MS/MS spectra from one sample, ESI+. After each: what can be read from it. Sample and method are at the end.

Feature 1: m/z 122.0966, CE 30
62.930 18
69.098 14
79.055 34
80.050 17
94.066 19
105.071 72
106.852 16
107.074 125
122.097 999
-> Tentatively 2,3-Xylidine, Cc1cccc(N)c1C (C8H11N, [M+H]+). Estimated probability 0.51. tR 11.0 min.
Candidates for C8H11N [M+H]+, with the chance of each: 2,3-Xylidine, Cc1cccc(N)c1C (0.51); 2,6-Xylidine, Cc1cccc(C)c1N (0.08); 2,4-Dimethylaniline, Cc1ccc(N)c(C)c1 (0.06); 2,5-Xylidine, Cc1ccc(C)c(N)c1 (0.05); 3,4-Dimethylaniline, Cc1ccc(N)cc1C (0.05); other (0.25)
Fragment ions: 79.055: C6H7+ loss of C2H5N; 80.050: C5H6N+ loss of C3H6; 94.066: C6H8N+ loss of C2H4; 105.071: C8H9+ loss of NH3; 107.074: C7H9N+•; 122.097: C8H12N+ (precursor)

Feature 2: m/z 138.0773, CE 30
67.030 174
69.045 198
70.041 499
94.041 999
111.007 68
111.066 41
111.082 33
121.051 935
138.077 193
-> C5H8N5+; most likely C5H7N5 as [M+H]+. No structure assigned. Estimated probability 0.73. The spectrum may be mixed. tR 10.9 min.
Fragment ions: 67.030: C3H3N2+ loss of C2H5N3; 69.045: C3H5N2+ loss of C2H3N3; 94.041: C4H4N3+ loss of CH4N2; 111.066: C4H7N4+ loss of HCN; 121.051: C5H5N4+ loss of NH3; 138.077: C5H8N5+ (precursor)

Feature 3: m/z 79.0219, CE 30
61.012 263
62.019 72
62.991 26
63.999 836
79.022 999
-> Ion formula probably C2H7OS+. Estimated probability 0.90. tR 10.9 min.
Candidates for C2H6OS [M+H]+, with the chance of each: Dimethyl sulfoxide, C[S+](C)[O-] (0.41); 2-Mercaptoethanol, OCCS (0.04); other (0.55)
Fragment ions: 61.012: C2H5S+ loss of H2O; 79.022: C2H7OS+ (precursor)

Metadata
Organism or sample type: Homo sapiens
MS platform: Thermo Q Exactive Orbitrap
Treatment: normoxia (control)
Strain: 5637 bladder cancer cell line
Material: cultured cells
Time: 24 h
Method: positive mode, reversed phase
Sample: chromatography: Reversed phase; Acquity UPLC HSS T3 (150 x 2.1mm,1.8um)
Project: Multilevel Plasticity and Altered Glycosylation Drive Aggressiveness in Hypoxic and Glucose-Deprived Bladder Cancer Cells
